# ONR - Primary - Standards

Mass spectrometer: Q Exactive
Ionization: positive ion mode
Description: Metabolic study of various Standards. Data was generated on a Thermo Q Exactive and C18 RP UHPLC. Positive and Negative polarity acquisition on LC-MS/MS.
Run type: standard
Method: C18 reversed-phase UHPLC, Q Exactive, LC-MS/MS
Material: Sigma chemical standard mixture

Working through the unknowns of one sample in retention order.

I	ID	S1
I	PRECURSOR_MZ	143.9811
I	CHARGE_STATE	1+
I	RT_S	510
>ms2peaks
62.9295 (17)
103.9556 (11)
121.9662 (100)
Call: Reads as inorganic or metal-containing ion. Estimated probability 0.80.

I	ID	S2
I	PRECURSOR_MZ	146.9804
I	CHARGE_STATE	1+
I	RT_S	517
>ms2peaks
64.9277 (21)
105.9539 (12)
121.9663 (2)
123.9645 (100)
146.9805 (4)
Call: Likely magnesium adduct ion: MgC2H4N2O2Cl+. Estimated probability 0.69.

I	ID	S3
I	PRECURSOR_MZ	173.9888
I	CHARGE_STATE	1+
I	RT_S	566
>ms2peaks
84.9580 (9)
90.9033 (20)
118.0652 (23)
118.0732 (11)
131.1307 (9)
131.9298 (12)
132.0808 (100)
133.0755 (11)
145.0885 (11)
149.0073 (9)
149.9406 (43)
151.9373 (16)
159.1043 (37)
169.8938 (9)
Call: Reads as inorganic or metal-containing ion. Estimated probability 0.80.

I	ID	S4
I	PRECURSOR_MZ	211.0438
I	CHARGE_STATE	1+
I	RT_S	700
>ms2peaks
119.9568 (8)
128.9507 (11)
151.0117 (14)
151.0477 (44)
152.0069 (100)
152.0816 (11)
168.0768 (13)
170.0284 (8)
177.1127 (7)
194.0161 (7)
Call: Tentative formulas, best first: C5H8N4NaO4+ (49% of fragment height).

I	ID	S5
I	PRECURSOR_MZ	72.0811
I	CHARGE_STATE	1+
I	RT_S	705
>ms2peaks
54.0343 (1)
55.0184 (3)
55.0548 (5) = C4H7+ loss of NH3
56.0500 (10) = C3H6N+ loss of CH4
57.0578 (1)
72.0811 (100) = C4H10N+ (precursor)
Call: Likely formula C4H9N ([M+H]+, ion C4H10N+). Estimated probability 0.91.
Structure candidates for C4H9N [M+H]+, most likely first: Pyrrolidine, C1CCNC1, p=43%; 3-Buten-1-amine, C=CCCN, p=8%; cyclopropyl(methanidyl)azanium, [CH2-][NH2+]C1CC1, p=3%; something else, p=46%
